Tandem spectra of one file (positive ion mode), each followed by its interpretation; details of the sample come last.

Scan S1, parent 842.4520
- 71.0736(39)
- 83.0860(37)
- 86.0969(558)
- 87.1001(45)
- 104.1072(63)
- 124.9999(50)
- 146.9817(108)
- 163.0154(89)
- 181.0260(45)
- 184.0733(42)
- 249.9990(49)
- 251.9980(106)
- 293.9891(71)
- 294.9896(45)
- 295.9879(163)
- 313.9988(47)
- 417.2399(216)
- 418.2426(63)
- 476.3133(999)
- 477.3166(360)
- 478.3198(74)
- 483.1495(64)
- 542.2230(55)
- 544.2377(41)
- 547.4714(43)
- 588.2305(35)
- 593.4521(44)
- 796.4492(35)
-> Small ions: 104.1072 C5H14NO+, 86.0969 C5H12N+. RT 56.3 min.

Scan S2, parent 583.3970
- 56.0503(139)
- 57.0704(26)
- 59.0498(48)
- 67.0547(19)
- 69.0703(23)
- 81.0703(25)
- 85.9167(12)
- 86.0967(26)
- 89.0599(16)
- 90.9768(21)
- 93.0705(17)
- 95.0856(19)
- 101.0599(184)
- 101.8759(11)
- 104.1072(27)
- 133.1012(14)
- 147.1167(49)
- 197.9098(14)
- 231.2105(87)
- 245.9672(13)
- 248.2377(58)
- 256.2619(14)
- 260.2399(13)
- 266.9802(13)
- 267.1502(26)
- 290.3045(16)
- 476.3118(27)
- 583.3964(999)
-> Small ions: 133.1012 C10H13+, 104.1072 C5H14NO+, 101.0599 C5H9O2+, 95.0856 C7H11+, 93.0705 C7H9+, 89.0599 C4H9O2+, 86.0967 C5H12N+, 81.0703 C6H9+, 69.0703 C5H9+, 67.0547 C5H7+, 59.0498 C3H7O+, 57.0704 C4H9+. RT 56.4 min.

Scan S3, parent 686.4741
- 57.0705(41) (C4H9+)
- 59.0497(59) (C3H7O+)
- 67.0549(133) (C5H7+)
- 69.0707(87) (C5H9+)
- 81.0704(186) (C6H9+)
- 83.0860(117) (C6H11+)
- 93.0702(48) (C7H9+)
- 95.0860(190) (C7H11+)
- 97.1015(68) (C7H13+)
- 107.0857(47) (C8H11+)
- 109.1015(137) (C8H13+)
- 121.1012(123) (C9H13+)
- 123.1169(74) (C9H15+)
- 135.1169(124) (C10H15+)
- 149.1326(60) (C11H17+)
- 167.0576(77)
- 184.0741(52) (C5H15NO4P+)
- 219.2110(62) (C16H27+)
- 235.2054(48) (C16H27O+)
- 237.2212(85) (C16H29O+)
- 310.2735(430)
- 311.2575(43)
- 476.3130(46)
- 545.4564(454) (C35H61O4+)
- 546.4880(999) (C35H64NO3+)
- 558.4851(62)
-> Tentative composition C37H69NO8P+. Class: Glycerophospholipids. Estimated probability 0.88. RT 56.1 min.

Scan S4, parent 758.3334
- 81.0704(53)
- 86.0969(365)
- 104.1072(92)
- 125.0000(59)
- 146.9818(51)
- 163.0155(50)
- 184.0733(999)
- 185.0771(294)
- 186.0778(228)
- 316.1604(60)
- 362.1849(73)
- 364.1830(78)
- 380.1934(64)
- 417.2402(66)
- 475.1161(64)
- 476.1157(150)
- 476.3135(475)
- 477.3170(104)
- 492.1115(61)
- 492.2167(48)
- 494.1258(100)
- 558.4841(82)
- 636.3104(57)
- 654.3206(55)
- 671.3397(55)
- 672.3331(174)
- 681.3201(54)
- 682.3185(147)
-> Small ions: 104.1072 C5H14NO+, 86.0969 C5H12N+, 81.0704 C6H9+. RT 55.9 min.

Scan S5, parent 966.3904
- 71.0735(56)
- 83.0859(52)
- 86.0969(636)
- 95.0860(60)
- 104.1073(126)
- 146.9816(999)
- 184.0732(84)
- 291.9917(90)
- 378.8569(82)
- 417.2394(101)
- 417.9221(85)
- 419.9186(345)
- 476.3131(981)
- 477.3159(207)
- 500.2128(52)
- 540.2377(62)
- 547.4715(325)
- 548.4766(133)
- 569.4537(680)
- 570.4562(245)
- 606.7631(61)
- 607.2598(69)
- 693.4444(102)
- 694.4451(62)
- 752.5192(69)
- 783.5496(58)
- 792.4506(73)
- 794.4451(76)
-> Small ions: 104.1073 C5H14NO+, 95.0860 C7H11+, 86.0969 C5H12N+, 83.0859 C6H11+. RT 56.3 min.

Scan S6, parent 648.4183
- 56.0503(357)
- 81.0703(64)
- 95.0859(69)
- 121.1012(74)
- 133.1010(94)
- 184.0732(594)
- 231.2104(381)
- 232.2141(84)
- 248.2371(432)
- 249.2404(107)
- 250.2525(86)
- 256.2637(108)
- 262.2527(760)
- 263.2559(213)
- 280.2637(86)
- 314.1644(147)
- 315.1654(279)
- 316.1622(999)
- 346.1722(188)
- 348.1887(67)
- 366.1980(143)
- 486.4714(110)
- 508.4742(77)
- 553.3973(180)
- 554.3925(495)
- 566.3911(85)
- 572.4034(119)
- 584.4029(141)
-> Precursor loses CH2O2 + H2O to 584.4029. Small ions: 133.1010 C10H13+, 121.1012 C9H13+, 95.0859 C7H11+, 81.0703 C6H9+. RT 56.3 min.

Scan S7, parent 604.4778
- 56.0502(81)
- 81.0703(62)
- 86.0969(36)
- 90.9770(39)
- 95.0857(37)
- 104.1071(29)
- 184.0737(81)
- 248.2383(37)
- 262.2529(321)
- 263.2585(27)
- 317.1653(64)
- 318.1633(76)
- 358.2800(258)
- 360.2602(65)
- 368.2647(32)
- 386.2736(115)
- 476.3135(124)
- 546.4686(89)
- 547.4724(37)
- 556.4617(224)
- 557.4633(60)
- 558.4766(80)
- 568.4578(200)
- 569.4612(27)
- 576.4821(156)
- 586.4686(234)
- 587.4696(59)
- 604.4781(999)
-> Precursor loses H2O to 586.4686, 2 H2O to 568.4578. Small ions: 104.1071 C5H14NO+, 95.0857 C7H11+, 86.0969 C5H12N+, 81.0703 C6H9+. RT 55.9 min.

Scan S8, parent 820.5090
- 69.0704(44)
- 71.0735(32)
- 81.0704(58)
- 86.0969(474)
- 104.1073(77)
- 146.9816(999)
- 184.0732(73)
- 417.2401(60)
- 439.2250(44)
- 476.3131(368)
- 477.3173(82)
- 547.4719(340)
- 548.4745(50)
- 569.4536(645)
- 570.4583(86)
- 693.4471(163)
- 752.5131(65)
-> Small ions: 104.1073 C5H14NO+, 86.0969 C5H12N+, 81.0704 C6H9+. RT 56.3 min.

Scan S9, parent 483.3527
- 57.0343(100) (C3H5O+)
- 57.0706(34)
- 59.0499(999) (C3H7O+)
- 83.0859(31)
- 86.0969(85)
- 89.0603(102) (C4H9O2+)
- 90.9771(44)
- 95.0860(40) (C7H11+)
- 101.0601(240) (C5H9O2+)
- 104.1072(30)
- 115.0757(42) (C6H11O2+)
- 117.0912(217) (C6H13O2+)
- 133.0859(49) (C6H13O3+)
- 175.1333(34)
- 184.0732(42)
- 476.3136(145)
- 477.3161(34)
-> Likely PPG (8), CC(O)COC(C)COC(C)COC(C)COC(C)COC(C)COC(C)COC(C)CO or a close isomer (C24H50O9, [M+H]+). Class: Organooxygen compounds. Estimated probability 0.85. RT 56.3 min.
Structure candidates for C24H50O9 [M+H]+, most likely first: PPG (8), CC(O)COC(C)COC(C)COC(C)COC(C)COC(C)COC(C)COC(C)CO: 13%; CC(O)COC(C)COC(C)COC(C)COCC(C)OCC(C)OCC(C)OCC(C)O: 8%; something else: 79%

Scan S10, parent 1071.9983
- 86.0969(115) (C5H12N+)
- 104.1074(33)
- 146.9818(139)
- 184.0731(89)
- 250.2521(66)
- 262.2527(999) (C18H32N+)
- 263.2559(60)
- 280.2633(137) (C18H34NO+)
- 476.3130(133) (C28H44O6+•)
- 518.4951(37)
- 547.4713(44)
- 569.4527(38)
- 593.4516(65)
- 594.4559(41)
-> Tentatively the lipid Cer 34:2;O2 (C34H65NO3, [2M+H]+). Another ion of the same compound would help confirm this. Estimated probability 0.53. RT 56.0 min.

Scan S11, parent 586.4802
- 57.0340(17) (C3H5O+)
- 57.0706(17) (C4H9+)
- 59.0499(226) (C3H7O+)
- 67.0550(61) (C5H7+)
- 69.0706(29) (C5H9+)
- 71.0863(25) (C5H11+)
- 79.9257(16)
- 81.0703(33) (C6H9+)
- 83.0861(21) (C6H11+)
- 86.0969(146) (C5H12N+)
- 87.0444(62) (C4H7O2+)
- 89.0602(91)
- 90.9773(30)
- 95.0858(33) (C7H11+)
- 104.1072(83) (C5H14NO+)
- 117.0911(24) (C6H13O2+)
- 168.0372(24)
- 184.0736(63)
- 190.9291(18)
- 258.0930(18)
- 310.2716(28) (C17H37NNaO2+)
- 329.7541(21)
- 332.2571(210) (C19H35NNaO2+)
- 401.8557(20)
- 417.2434(19)
- 476.3111(129)
- 586.4808(999) (C35H65NNaO4+ precursor)
-> Tentative composition C35H65NNaO4+. Another ion of the same compound would help confirm this. Estimated probability 0.58. RT 56.3 min.

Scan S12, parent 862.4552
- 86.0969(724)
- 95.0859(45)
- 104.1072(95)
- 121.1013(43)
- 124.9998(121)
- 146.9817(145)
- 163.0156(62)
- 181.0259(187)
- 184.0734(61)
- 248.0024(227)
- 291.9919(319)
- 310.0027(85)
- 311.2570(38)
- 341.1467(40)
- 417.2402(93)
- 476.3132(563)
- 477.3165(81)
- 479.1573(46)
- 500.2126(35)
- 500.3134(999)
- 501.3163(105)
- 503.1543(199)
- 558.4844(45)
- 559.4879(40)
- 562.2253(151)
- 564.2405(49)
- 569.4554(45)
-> Small ions: 104.1072 C5H14NO+, 86.0969 C5H12N+. RT 56.0 min.

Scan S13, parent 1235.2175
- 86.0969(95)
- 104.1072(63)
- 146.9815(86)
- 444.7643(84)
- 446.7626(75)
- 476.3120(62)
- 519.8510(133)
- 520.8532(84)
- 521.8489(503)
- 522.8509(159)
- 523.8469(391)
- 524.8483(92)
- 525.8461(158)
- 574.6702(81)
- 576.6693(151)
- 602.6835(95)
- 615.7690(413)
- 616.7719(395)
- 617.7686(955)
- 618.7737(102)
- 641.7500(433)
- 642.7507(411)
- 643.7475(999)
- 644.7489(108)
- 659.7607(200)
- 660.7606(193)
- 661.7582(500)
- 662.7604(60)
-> Small ions: 104.1072 C5H14NO+, 86.0969 C5H12N+. RT 56.2 min.

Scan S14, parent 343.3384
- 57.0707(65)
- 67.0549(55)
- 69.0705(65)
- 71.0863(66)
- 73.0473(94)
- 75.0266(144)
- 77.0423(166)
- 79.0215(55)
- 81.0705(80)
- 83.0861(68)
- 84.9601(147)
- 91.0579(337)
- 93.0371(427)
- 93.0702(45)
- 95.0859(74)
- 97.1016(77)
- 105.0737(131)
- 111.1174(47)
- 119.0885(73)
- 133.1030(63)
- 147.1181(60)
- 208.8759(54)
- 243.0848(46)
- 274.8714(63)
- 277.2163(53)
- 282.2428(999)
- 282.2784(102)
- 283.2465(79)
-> Small ions: 97.1016 C7H13+, 95.0859 C7H11+, 83.0861 C6H11+, 81.0705 C6H9+, 71.0863 C5H11+, 69.0705 C5H9+, 67.0549 C5H7+. RT 56.0 min.

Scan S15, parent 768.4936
- 55.0549(32)
- 67.0550(84) (C5H7+)
- 71.0735(43)
- 81.0704(93) (C6H9+)
- 86.0969(804) (C5H12N+)
- 95.0858(50) (C7H11+)
- 104.1074(162) (C5H14NO+)
- 121.1012(47) (C9H13+)
- 125.0000(31)
- 135.1168(43) (C10H15+)
- 146.9814(128)
- 162.9557(432) (C2H5KO4P+)
- 163.0158(38)
- 181.0258(32)
- 184.0732(999)
- 185.0772(96)
- 237.1089(34)
- 417.2394(56)
- 476.3138(417)
- 477.3167(59)
- 500.3150(98)
- 547.4726(45) (C35H63O4+)
- 558.4888(44) (C36H64NO3+)
-> Tentatively the lipid PC 32:2 (C40H76NO8P, [M+K]+). Estimated probability 0.54. RT 56.0 min.

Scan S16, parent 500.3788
- 59.0499(210) (C3H7O+)
- 86.0969(354)
- 117.0912(92) (C6H13O2+)
- 124.9999(69)
- 163.0152(42)
- 181.0259(125)
- 184.0731(41)
- 262.2527(999) (C18H32N+)
- 263.2564(62)
- 276.9487(40)
- 334.8058(41)
- 336.8026(73)
- 338.8006(144)
- 362.7814(38)
- 364.7801(60)
-> Tentative composition C24H54NO9+. Estimated probability 0.79. RT 56.1 min.

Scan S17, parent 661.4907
- 81.0704(48) (C6H9+)
- 83.0861(32)
- 86.0970(111) (C5H12N+)
- 95.0858(40)
- 104.1077(31)
- 121.1014(33)
- 184.0731(182) (C5H15NO4P+)
- 262.2528(49) (C18H32N+)
- 282.2432(106) (C17H32NO2+)
- 284.2581(336)
- 310.2729(94)
- 354.2073(112) (C22H28NO3+)
- 355.2127(33)
- 417.2389(41)
- 476.3138(163) (C24H47NO6P+)
- 477.3176(65)
- 519.4470(39)
- 520.4724(999) (C33H62NO3+)
- 521.4749(143)
-> Tentative composition C35H70N2O7P+. Estimated probability 0.84. RT 56.2 min.

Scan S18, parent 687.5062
- 67.0547(33)
- 69.0704(51) (C5H9+)
- 81.0704(69) (C6H9+)
- 83.0860(51) (C6H11+)
- 95.0859(65) (C7H11+)
- 97.1016(31)
- 109.1016(44) (C8H13+)
- 121.1016(31)
- 135.1166(37)
- 237.2205(30)
- 310.2737(540)
- 545.4568(72) (C35H61O4+)
- 546.4885(999) (C35H64NO3+)
- 547.4884(149)
- 558.4830(36)
-> Tentative composition C37H72N2O7P+. Estimated probability 0.69. RT 56.0 min.

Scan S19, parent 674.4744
- 55.0550(49) (C4H7+)
- 57.0707(92) (C4H9+)
- 59.0499(397) (C3H7O+)
- 67.0549(141) (C5H7+)
- 69.0706(218) (C5H9+)
- 81.0704(290) (C6H9+)
- 83.0860(269) (C6H11+)
- 86.0969(85) (C5H12N+)
- 90.9771(91)
- 95.0860(201) (C7H11+)
- 97.1014(165) (C7H13+)
- 109.1014(179) (C8H13+)
- 111.0805(47) (C7H11O+)
- 121.1013(253) (C9H13+)
- 123.1168(182) (C9H15+)
- 135.1165(227) (C10H15+)
- 149.1324(108) (C11H17+)
- 184.0737(95) (C5H15NO4P+)
- 205.1957(96) (C15H25+)
- 219.2111(95) (C16H27+)
- 223.2059(113) (C15H27O+)
- 237.2217(114) (C16H29O+)
- 266.2498(51)
- 280.2641(47) (C18H34NO+)
- 310.2731(154)
- 311.2572(73)
- 533.4559(999)
- 534.4878(473)
-> Ion formula C36H69NO8P+; adduct and structure open. Class: Glycerophospholipids. Estimated probability 0.99. RT 56.5 min.

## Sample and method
Organism: Bathymodiolus brooksi
Instrument: Q Exactive
Preparation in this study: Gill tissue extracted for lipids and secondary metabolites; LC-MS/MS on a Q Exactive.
Material: gill tissue
Study: Bathymodiolus comp
Repository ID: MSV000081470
